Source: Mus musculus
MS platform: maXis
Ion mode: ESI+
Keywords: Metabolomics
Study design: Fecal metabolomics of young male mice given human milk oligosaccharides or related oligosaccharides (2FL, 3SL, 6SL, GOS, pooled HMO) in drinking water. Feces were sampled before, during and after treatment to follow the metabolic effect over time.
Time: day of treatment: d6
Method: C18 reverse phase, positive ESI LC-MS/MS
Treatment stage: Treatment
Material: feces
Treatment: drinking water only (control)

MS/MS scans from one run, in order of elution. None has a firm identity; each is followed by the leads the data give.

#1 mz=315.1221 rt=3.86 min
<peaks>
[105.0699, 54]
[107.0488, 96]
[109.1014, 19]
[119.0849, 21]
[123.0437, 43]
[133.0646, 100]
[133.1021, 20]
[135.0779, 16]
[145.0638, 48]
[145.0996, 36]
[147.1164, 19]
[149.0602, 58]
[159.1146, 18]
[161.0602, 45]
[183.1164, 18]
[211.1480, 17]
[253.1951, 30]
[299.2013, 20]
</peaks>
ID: C18H19O5+; most likely C18H18O5 as [M+H]+. No structure assigned.
Chance of each structure for C18H18O5 [M+H]+: 6-Hydroxyenterolactone, O=C1OCC(Cc2cccc(O)c2)C1Cc1cc(O)ccc1O, p=0.14; 2-Hydroxyenterolactone, O=C1OCC(Cc2cccc(O)c2)C1Cc1cccc(O)c1O, p=0.09; 5-Hydroxyenterolactone, O=C1OCC(Cc2cccc(O)c2)C1Cc1cc(O)cc(O)c1, p=0.08; other, p=0.69
Peak formulas, by exact mass: m/z 105.0699 C8H9+; m/z 107.0488 C7H7O+; m/z 109.1014 C8H13+; m/z 119.0849 C9H11+ loss of C9H8O5; m/z 123.0437 C7H7O2+ loss of C11H12O3; m/z 133.0646 C9H9O+ loss of C9H10O4; m/z 145.0638 C10H9O+ loss of C8H10O4; m/z 147.1164 C11H15+ loss of C7H4O5; m/z 149.0602 C9H9O2+ loss of C9H10O3; m/z 161.0602 C10H9O2+ loss of C8H10O3; m/z 183.1164 C14H15+ loss of C4H4O5

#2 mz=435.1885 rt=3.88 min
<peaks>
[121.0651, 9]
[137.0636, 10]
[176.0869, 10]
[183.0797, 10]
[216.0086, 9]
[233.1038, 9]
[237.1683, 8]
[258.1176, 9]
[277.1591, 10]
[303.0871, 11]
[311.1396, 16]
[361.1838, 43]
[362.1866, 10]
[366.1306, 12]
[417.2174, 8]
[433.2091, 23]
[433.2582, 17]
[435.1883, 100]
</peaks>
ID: Tentative composition C23H28N2NaO5+. This ion alone may not settle the call.

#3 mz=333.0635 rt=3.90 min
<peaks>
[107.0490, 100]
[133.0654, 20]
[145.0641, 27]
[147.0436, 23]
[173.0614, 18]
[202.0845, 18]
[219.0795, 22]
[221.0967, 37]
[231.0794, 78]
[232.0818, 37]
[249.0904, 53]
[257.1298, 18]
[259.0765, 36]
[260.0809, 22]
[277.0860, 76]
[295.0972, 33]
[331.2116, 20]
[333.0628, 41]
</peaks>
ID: Likely metal adduct ion.

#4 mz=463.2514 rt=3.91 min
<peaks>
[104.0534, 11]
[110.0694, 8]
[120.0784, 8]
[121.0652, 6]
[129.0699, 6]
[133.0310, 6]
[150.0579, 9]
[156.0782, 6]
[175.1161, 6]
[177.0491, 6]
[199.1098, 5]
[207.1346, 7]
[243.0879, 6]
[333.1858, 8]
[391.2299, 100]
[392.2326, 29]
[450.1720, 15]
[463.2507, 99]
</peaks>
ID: Tentative composition C20H40NaO10+.
Peak formulas, by exact mass: m/z 121.0652 C8H9O+; m/z 129.0699 C10H9+; m/z 207.1346 C11H20NaO2+; m/z 391.2299 C17H36NaO8+ loss of C3H4O2; m/z 463.2507 precursor

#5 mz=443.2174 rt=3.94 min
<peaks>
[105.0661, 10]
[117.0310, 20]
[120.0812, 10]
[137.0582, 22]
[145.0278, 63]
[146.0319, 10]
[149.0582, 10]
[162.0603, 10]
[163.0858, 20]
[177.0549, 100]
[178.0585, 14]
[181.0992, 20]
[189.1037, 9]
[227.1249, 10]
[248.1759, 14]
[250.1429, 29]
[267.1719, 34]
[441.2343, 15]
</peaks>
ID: Tentative composition C24H31N2O6+.
Peak formulas, by exact mass: m/z 105.0661 C3H9N2O2+; m/z 120.0812 C8H10N+; m/z 145.0278 C9H5O2+; m/z 163.0858 C9H11N2O+; m/z 177.0549 C10H9O3+; m/z 248.1759 C16H24O2+•; m/z 250.1429 C14H20NO3+ loss of C10H11NO3

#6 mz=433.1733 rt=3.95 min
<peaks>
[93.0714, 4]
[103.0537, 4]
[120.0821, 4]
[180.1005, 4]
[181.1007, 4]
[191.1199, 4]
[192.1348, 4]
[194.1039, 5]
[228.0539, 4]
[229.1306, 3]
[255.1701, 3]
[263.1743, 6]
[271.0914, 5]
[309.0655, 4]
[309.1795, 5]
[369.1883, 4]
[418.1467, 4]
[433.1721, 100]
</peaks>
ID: Tentative composition C23H26N2NaO5+. This scan alone may not settle the call.

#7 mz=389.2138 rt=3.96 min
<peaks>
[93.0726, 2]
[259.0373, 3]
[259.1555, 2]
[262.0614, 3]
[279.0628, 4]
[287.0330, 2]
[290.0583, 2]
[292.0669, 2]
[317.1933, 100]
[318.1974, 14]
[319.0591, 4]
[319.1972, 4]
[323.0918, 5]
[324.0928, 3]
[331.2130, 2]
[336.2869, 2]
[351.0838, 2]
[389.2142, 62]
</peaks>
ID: C17H34NaO8+; most likely C17H34O8 as [M+Na]+. No structure assigned. This scan alone may not settle the call.
Chance of each structure for C17H34O8 [M+Na]+: CCCCOCCOCCOCCOCCOCCOCCC(=O)O, p=0.23; other, p=0.77
Peak formulas, by exact mass: m/z 317.1933 C14H30NaO6+ loss of C3H4O2; m/z 389.2142 precursor

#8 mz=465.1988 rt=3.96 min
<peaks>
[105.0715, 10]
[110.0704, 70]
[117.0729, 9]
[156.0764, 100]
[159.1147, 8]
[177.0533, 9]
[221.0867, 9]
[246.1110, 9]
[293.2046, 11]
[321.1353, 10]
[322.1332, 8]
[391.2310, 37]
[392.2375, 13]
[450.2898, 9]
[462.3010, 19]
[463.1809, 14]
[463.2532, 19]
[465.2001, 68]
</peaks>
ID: C24H30N2NaO6+; most likely C24H30N2O6 as [M+Na]+. No structure assigned. This ion alone may not settle the call.

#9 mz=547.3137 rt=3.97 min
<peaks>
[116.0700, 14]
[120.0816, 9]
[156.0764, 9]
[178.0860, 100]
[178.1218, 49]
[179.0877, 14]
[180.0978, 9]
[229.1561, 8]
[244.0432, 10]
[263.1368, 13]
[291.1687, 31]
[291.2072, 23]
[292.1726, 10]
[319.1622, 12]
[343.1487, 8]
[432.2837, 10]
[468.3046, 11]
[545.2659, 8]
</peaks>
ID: C28H43N4O7+; most likely C28H42N4O7 as [M+H]+. No structure assigned. This scan alone may not settle the call.
Peak formulas, by exact mass: m/z 116.0700 C5H10NO2+; m/z 120.0816 C8H10N+; m/z 156.0764 C6H10N3O2+; m/z 178.0860 C10H12NO2+; m/z 178.1218 C11H16NO+; m/z 180.0978 C5H14N3O4+; m/z 291.1687 C16H23N2O3+; m/z 291.2072 C17H27N2O2+; m/z 343.1487 C15H23N2O7+; m/z 432.2837 C24H38N3O4+ loss of C4H5NO3

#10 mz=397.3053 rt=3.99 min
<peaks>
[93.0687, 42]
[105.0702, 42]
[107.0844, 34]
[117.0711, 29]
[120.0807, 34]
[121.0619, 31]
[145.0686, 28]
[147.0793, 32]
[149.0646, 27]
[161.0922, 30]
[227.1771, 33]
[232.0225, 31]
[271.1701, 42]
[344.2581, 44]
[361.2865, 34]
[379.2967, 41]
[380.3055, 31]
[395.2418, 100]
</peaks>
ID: Tentative composition C22H41N2O4+. This scan alone may not settle the call.

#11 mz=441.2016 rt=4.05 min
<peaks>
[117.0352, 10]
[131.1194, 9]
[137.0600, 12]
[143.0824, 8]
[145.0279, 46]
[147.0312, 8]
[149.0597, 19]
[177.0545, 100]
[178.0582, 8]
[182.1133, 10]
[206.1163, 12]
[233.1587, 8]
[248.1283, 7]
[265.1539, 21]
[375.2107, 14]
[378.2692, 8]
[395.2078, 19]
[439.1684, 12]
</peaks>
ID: [M+H]+ of C24H28N2O6; probably Diferuloyl putrescine, COc1cc(C=CC(=O)NCCCCNC(=O)C=Cc2ccc(O)c(OC)c2)ccc1O or a near isomer. Class: Cinnamic acids and derivatives.
Chance of each structure for C24H28N2O6 [M+H]+: Diferuloyl putrescine, COc1cc(C=CC(=O)NCCCCNC(=O)C=Cc2ccc(O)c(OC)c2)ccc1O, p=0.47; COc1ccc(C=CC(=O)NCCCCNC(=O)C=Cc2ccc(OC)c(O)c2)cc1O, p=0.12; COc1cc(C=CC(=O)N(CCCCN)C(=O)C=Cc2ccc(O)c(OC)c2)ccc1O, p=0.04; other, p=0.37
Peak formulas, by exact mass: m/z 137.0600 C8H9O2+; m/z 145.0279 C9H5O2+; m/z 149.0597 C9H9O2+; m/z 177.0545 C10H9O3+; m/z 206.1163 C12H16NO2+; m/z 248.1283 C14H18NO3+ loss of C10H11NO3; m/z 265.1539 C14H21N2O3+ loss of C10H8O3

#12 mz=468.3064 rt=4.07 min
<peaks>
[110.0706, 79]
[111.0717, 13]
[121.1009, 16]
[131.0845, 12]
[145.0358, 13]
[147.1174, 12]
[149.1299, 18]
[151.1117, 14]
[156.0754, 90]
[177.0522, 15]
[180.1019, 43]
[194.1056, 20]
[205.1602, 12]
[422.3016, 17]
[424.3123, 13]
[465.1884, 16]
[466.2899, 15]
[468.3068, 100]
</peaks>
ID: Tentative composition C24H42N3O6+. This scan alone may not settle the call.

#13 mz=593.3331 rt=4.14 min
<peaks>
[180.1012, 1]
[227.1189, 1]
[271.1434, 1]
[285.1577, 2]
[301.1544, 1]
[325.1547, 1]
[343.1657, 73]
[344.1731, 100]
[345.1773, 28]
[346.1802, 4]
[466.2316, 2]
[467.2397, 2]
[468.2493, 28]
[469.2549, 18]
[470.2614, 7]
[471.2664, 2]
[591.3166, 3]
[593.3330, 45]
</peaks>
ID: C33H45N4O6+; most likely C33H44N4O6 as [M+H]+. No structure assigned. Class: Tetrapyrroles and derivatives.
Chance of each structure for C33H44N4O6 [M+H]+: CCC1=C(C)C(Cc2[nH]c(C=C3N=C(CC4NC(=O)C(C)C4CC)C(C)=C3CCC(=O)O)c(CCC(=O)O)c2C)NC1=O (in silico), p=0.16; other, p=0.84
Peak formulas, by exact mass: m/z 343.1657 C19H23N2O4+; m/z 344.1731 C19H24N2O4+•; m/z 468.2493 C26H34N3O5+ loss of C7H11NO; m/z 469.2549 C26H35N3O5+•; m/z 593.3330 precursor

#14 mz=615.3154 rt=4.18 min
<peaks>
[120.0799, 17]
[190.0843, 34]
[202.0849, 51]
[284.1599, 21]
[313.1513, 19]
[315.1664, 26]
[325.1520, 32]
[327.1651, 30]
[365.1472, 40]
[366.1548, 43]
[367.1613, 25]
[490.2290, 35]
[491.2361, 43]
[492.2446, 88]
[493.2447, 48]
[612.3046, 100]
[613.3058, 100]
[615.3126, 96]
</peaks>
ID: C33H44N4NaO6+; most likely C33H44N4O6 as [M+Na]+. No structure assigned. Class: Tetrapyrroles and derivatives.
Chance of each structure for C33H44N4O6 [M+Na]+: Urobilinogen, CCC1=C(C)C(Cc2[nH]c(Cc3[nH]c(CC4NC(=O)C(C)=C4CC)c(C)c3CCC(=O)O)c(CCC(=O)O)c2C)NC1=O, p=0.50; CCC1=C(C)C(Cc2[nH]c(Cc3[nH]c(CC4NC(=O)C(CC)=C4C)c(C)c3CCC(=O)O)c(CCC(=O)O)c2C)NC1=O, p=0.07; other, p=0.43
Peak formulas, by exact mass: m/z 120.0799 C8H10N+; m/z 190.0843 C9H13NNaO2+; m/z 202.0849 C10H10N4O+•; m/z 284.1599 C13H22N3O4+; m/z 325.1520 C17H22N2NaO3+; m/z 365.1472 C19H22N2NaO4+; m/z 490.2290 C26H33N3NaO5+ loss of C7H11NO; m/z 491.2361 C26H34N3NaO5+•; m/z 492.2446 C26H35N3NaO5+ loss of C7H9NO

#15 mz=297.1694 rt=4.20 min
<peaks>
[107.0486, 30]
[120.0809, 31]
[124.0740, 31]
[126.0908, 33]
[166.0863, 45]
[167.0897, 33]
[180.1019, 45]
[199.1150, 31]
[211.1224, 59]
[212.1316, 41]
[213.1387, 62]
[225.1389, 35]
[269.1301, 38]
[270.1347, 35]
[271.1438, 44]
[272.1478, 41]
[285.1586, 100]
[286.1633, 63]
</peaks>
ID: Fragments with one fitting formula: 120.0809 C8H10N+. Commonly read as 120.0809 (phenylalanine immonium), though other structures fit.

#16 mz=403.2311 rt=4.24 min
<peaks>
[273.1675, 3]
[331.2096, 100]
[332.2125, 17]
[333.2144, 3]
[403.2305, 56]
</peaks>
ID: C18H36NaO8+; most likely C18H36O8 as [M+Na]+. No structure assigned.
Chance of each structure for C18H36O8 [M+Na]+: CC(O)COC(C)COC(C)COC(C)COC(C)COCCC(=O)O, p=0.30; CCC(C)COCCOCCOCCOCCOCCOCCC(=O)O, p=0.12; CC(O)COC(C)COC(C)COC(C)COC(C)COC(C)C(=O)O (in silico), p=0.03; other, p=0.55

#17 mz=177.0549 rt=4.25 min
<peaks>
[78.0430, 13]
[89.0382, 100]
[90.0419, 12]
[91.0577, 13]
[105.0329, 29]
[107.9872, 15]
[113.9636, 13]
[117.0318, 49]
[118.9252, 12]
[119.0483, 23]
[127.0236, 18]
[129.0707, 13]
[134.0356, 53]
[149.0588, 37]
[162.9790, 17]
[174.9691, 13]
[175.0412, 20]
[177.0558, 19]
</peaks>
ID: The ion is C10H9O3+. Much of the strong signal is not assigned to this ion.

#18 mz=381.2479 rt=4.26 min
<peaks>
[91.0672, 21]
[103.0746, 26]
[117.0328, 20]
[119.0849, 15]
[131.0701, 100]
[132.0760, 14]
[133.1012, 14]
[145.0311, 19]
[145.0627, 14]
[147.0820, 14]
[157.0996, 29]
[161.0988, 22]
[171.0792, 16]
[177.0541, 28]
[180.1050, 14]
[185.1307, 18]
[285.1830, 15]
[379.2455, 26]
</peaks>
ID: Tentative composition C18H37O8+. This ion alone may not settle the call.

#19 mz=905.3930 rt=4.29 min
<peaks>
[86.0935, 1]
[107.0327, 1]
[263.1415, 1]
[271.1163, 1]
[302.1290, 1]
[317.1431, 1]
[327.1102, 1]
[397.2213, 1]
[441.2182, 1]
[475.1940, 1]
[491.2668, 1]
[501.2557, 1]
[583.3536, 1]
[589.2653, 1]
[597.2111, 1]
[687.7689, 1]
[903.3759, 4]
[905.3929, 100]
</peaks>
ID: Tentative composition C49H54N8NaO8+. This scan alone may not settle the call.

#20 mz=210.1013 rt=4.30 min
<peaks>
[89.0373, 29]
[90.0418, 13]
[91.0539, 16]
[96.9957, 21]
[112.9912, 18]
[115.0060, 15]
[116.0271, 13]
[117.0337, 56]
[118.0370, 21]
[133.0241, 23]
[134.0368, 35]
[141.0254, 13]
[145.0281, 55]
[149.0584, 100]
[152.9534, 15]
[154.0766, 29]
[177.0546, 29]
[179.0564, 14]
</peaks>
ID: Fragments with one fitting formula: 91.0539 C7H7+. Commonly read as 91.0539 (benzyl or tropylium), though other structures fit.

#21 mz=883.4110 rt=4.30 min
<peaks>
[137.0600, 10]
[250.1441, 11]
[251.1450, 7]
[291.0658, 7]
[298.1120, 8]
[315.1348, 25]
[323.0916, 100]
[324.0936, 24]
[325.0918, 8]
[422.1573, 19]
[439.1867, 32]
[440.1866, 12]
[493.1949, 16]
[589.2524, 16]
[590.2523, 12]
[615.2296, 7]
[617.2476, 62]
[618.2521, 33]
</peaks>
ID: Tentatively Velpatasvir, COCC1CC(c2ncc(-c3ccc4c(c3)COc3cc5c(ccc6nc(C7CCC(C)N7C(=O)C(NC(=O)OC)C(C)C)[nH]c65)cc3-4)[nH]2)N(C(=O)C(NC(=O)OC)c2ccccc2)C1 (C49H54N8O8, [M+H]+). This ion alone may not settle the call.
Peak formulas, by exact mass: m/z 137.0600 C8H9O2+; m/z 250.1441 C14H20NO3+; m/z 251.1450 C7H19N6O4+

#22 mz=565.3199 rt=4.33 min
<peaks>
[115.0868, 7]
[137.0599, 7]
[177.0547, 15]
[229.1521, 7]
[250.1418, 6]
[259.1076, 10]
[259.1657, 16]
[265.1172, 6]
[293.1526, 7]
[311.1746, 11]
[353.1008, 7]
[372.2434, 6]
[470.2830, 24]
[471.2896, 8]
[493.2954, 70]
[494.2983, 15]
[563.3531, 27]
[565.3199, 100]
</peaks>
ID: Fragments with one fitting formula: 115.0868 C5H11N2O+.

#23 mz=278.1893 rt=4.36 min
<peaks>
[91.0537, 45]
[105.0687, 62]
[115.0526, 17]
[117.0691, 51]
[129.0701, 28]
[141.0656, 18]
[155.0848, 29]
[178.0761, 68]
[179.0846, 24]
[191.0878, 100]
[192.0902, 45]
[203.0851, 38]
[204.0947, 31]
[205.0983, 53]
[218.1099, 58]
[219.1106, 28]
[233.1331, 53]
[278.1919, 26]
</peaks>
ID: The ion is C20H24N+. This scan alone may not settle the call.

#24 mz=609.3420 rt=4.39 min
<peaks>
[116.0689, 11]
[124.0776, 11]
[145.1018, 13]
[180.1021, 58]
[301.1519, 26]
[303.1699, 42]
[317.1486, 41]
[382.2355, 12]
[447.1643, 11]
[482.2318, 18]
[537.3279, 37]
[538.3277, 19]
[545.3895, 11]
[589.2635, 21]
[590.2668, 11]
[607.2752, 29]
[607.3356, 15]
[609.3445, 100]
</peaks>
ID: Fragments with one fitting formula: 145.1018 C11H13+.

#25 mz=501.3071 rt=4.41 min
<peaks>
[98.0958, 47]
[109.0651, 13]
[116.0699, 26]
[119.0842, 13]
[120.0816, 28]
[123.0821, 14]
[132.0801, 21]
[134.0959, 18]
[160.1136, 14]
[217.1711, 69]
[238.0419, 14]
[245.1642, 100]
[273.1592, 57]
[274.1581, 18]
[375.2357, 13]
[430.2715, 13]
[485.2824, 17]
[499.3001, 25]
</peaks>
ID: Tentative composition C27H41N4O5+.
Peak formulas, by exact mass: m/z 98.0958 C6H12N+; m/z 109.0651 C7H9O+; m/z 116.0699 C5H10NO2+; m/z 120.0816 C8H10N+; m/z 132.0801 C9H10N+; m/z 134.0959 C9H12N+; m/z 245.1642 C15H21N2O+; m/z 273.1592 C16H21N2O2+; m/z 274.1581 C20H20N+
